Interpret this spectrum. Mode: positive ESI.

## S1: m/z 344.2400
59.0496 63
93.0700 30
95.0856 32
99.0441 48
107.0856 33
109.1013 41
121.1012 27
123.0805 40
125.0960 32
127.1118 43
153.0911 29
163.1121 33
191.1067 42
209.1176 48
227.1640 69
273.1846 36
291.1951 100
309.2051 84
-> Ion formula probably C16H35NNaO5+. Another ion of the same compound would help confirm this. RT = 3.8 min

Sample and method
Species: Homo sapiens
Acquired on: Q Exactive
Material: vagina
Clinical group: healthy
Method: C18 positive ESI, Q Exactive
Extract: ethanol-water (9:1)
Title: Amerindians UrbanizationGradient
